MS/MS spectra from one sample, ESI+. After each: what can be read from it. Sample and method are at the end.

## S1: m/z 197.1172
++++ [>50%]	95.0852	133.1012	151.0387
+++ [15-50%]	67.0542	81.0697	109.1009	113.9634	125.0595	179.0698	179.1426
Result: Ion formula C11H17O3+; adduct and structure open. It comes off at 10.0 min.
Assigned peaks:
  m/z 67.0542 C5H7+
  m/z 81.0697 C6H9+
  m/z 95.0852 C7H11+
  m/z 109.1009 C8H13+ (C3H4O3 lost)
  m/z 125.0595 C7H9O2+ (C4H8O lost)
  m/z 133.1012 C10H13+ (CH2O2 + H2O lost)

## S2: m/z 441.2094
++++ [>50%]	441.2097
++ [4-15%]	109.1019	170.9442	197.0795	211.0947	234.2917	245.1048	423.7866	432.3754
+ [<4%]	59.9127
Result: Ion formula C20H34NaO9+; adduct and structure open. Another ion of the same compound would help confirm this. It comes off at 10.0 min.

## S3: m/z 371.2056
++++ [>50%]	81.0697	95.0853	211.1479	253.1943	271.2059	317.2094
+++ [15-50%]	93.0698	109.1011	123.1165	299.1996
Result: Fragments with one fitting formula: 123.1165 C9H15+, 109.1011 C8H13+, 95.0853 C7H11+, 93.0698 C7H9+, 81.0697 C6H9+. Candidate ion formulas, none certain: C19H31O7+ (74% of fragment height). It comes off at 10.0 min.

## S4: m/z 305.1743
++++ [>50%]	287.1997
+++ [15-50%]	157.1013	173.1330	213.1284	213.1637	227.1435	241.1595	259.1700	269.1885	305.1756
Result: C18H25O4+; most likely C18H24O4 as [M+H]+. No structure assigned. It comes off at 10.0 min.
Assigned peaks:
  m/z 157.1013 C12H13+
  m/z 173.1330 C13H17+
  m/z 213.1637 C16H21+ (C2H4O4 lost)
  m/z 227.1435 C16H19O+ (C2H6O3 lost)
  m/z 259.1700 C17H23O2+ (CH2O2 lost)
  m/z 305.1756 precursor
Ranked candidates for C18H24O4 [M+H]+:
  0.32 C=C1CCC(C2CC(=O)OC2=O)C(=O)CCC2C1CC2(C)C
  0.14 Tanzawaic acid F, CC1C=CC2CC(C(=O)O)CC(C)C2C1C=CC=CC(=O)O
  0.54 none of these

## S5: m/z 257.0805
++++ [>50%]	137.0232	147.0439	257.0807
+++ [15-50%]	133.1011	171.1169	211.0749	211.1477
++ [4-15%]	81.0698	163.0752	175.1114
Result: Likely isoliquiritigenin, O=C(C=Cc1ccc(O)cc1)c1ccc(O)cc1O or a close isomer (C15H12O4, [M+H]+). It comes off at 10.0 min.
Assigned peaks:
  m/z 137.0232 C7H5O3+
  m/z 147.0439 C9H7O2+
  m/z 211.0749 C14H11O2+ (CH2O2 lost)
  m/z 257.0807 precursor
Ranked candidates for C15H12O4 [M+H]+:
  0.30 Liquiritigenin, O=C1CC(c2ccc(O)cc2)Oc2cc(O)ccc21
  0.21 isoliquiritigenin, O=C(C=Cc1ccc(O)cc1)c1ccc(O)cc1O
  0.04 O=C1C(=C2C=CC(O)=CC2)COc2cc(O)ccc21
  0.45 none of these

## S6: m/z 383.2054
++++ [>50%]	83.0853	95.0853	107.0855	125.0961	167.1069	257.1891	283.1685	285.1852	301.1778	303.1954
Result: Tentative composition C20H31O7+. Another ion of the same compound would help confirm this. It comes off at 10.0 min.
Assigned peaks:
  m/z 83.0853 C6H11+
  m/z 95.0853 C7H11+
  m/z 107.0855 C8H11+
  m/z 125.0961 C8H13O+
  m/z 167.1069 C10H15O2+
  m/z 257.1891 C18H25O+
  m/z 283.1685 C19H23O2+
  m/z 285.1852 C19H25O2+ (CH6O5 lost)
  m/z 303.1954 C19H27O3+ (CH4O4 lost)

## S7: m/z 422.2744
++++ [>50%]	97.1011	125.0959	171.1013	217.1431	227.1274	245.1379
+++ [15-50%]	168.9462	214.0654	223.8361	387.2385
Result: Tentative composition C20H40NO8+. It comes off at 10.0 min.
Assigned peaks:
  m/z 97.1011 C7H13+
  m/z 125.0959 C8H13O+
  m/z 171.1013 C9H15O3+
  m/z 217.1431 C11H21O4+
  m/z 227.1274 C12H19O4+
  m/z 245.1379 C12H21O5+
  m/z 387.2385 C20H35O7+ (H2O + NH3 lost)

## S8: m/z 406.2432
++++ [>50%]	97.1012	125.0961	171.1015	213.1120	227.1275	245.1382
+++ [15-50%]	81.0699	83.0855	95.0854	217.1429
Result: Candidate ion formulas, none certain: C19H36NO8+ (97% of fragment height). If right, neutral C19H32O8, [M+NH4]+. Under C19H36NO8+: fragment formulas: 245.1382 C12H21O5+, 227.1275 C12H19O4+, 217.1429 C11H21O4+, 213.1120 C11H17O4+, 171.1015 C9H15O3+, 125.0961 C8H13O+, 97.1012 C7H13+, 95.0854 C7H11+, 83.0855 C6H11+, 81.0699 C6H9+. It comes off at 10.0 min.

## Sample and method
Listed for the study as a whole: Bacteria, Fungi
Acquired on: Q Exactive Plus
Study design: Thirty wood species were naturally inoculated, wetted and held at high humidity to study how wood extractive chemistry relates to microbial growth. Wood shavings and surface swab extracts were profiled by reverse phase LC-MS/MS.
Extract: 50% methanol soak
Material: wood shavings extract
Method: reverse phase LC-MS/MS, Q Exactive Plus
Study: Chemical composition of material extractives influences microbial growth and dynamics on wetted wood materials
